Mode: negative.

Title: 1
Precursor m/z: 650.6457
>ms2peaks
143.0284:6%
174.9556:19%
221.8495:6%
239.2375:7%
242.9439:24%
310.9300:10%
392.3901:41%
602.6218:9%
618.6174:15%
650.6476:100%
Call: Likely the lipid Cer 42:0;O2 (C42H85NO3, [M-H]-). Retention time: 866 s. Energy setting: 25.

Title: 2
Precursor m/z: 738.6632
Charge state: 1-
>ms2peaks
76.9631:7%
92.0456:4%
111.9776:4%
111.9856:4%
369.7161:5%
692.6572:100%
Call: Best ion formula, uncertain: C45H88NO6-. (p = 0.59). Retention time: 872 s. Energy setting: 25.
Peak assignments: 692.6572: C44H86NO4- (loss of CH2O2)

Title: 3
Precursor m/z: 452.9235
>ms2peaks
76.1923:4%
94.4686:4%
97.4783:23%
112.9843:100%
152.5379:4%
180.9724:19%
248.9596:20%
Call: Likely inorganic or metal-containing ion. (p = 0.80). Retention time: 863 s. Energy setting: 25.

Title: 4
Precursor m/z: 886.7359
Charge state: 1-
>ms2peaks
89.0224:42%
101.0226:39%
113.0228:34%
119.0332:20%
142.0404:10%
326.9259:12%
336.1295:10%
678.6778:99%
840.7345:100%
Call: Best ion formula, uncertain: C51H100NO10-. Retention time: 862 s. Energy setting: 25.

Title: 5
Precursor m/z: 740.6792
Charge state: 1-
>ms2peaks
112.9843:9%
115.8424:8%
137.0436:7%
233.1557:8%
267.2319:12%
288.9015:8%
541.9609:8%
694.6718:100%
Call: Best ion formula, uncertain: C45H90NO6-. (p = 0.73). Retention time: 869 s. Energy setting: 25.
Peak assignments: 267.2319: C17H31O2-; 694.6718: C44H88NO4- (loss of CH2O2)

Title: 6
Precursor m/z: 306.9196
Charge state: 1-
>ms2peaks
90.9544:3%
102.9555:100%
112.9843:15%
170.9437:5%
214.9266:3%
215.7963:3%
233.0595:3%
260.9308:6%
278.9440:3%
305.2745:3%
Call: Likely inorganic or metal-containing ion. (p = 0.80). Retention time: 862 s. Energy setting: 25.

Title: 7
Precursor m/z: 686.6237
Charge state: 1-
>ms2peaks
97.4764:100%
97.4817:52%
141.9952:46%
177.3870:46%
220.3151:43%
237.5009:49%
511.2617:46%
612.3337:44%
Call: Best ion formula, uncertain: C42H85ClNO3-. Another ion of the same compound would help confirm this. Much of the strong signal is not assigned to this ion. Retention time: 870 s. Energy setting: 25.

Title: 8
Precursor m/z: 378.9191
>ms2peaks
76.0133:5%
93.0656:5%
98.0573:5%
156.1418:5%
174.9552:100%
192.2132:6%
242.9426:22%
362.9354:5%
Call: Likely inorganic or metal-containing ion. (p = 0.65). Retention time: 871 s. Energy setting: 25.

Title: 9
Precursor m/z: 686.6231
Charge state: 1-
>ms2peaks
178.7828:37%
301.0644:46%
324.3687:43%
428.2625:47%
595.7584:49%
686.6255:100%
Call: Best ion formula, uncertain: C42H85ClNO3-. Another ion of the same compound would help confirm this. Much of the strong signal is not assigned to this ion. Retention time: 862 s. Energy setting: 25.

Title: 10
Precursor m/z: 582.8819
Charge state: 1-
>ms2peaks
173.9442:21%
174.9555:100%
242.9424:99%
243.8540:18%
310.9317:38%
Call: Likely inorganic or metal-containing ion. (p = 0.65). Retention time: 864 s. Energy setting: 25.

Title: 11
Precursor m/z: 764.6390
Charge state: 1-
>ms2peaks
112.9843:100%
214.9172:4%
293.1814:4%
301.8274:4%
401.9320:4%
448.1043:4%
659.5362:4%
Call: The ion is C44H87NNaO7-. Another ion of the same compound would help confirm this. Retention time: 864 s. Energy setting: 25.

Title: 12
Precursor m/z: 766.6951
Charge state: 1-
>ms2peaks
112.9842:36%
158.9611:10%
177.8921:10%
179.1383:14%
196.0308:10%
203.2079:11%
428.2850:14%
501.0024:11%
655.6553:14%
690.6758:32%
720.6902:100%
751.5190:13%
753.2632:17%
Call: The ion is C47H92NO6-. This scan alone may not settle the call. Retention time: 865 s. Energy setting: 25.

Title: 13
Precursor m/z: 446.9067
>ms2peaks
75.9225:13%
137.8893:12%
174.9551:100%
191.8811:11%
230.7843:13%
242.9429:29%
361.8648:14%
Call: Likely inorganic or metal-containing ion. (p = 0.65). Retention time: 863 s. Energy setting: 25.

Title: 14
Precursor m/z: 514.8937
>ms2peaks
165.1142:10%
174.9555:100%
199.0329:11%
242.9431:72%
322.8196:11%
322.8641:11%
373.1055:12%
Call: Likely inorganic or metal-containing ion. (p = 0.65). Retention time: 865 s. Energy setting: 25.

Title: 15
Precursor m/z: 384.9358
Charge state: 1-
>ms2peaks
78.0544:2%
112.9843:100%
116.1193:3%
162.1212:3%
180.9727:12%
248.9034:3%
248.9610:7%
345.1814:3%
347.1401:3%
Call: Probably not a sample metabolite as such: salt cluster ion, C6O6F9Na2-. (p = 0.96). Retention time: 867 s. Energy setting: 25.

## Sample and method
MS platform: Thermo Q Exactive Orbitrap
Study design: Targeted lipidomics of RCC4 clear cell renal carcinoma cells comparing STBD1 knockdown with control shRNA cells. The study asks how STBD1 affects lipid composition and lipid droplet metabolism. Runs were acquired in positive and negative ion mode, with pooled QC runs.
Preparation in this study: Cell pellets extracted with methanol-chloroform, organic phase dried and reconstituted in 50% isopropanol/acetonitrile; reversed-phase C18 UPLC (CSH), Q Exactive Orbitrap, DDA, positive and negative modes.
Run type: pooled QC
Method: negative ion mode
Sample: chromatography: Reversed phase; ACQUITY UPLC CSH C18 (150 x 2.1mm,1.7um)
Data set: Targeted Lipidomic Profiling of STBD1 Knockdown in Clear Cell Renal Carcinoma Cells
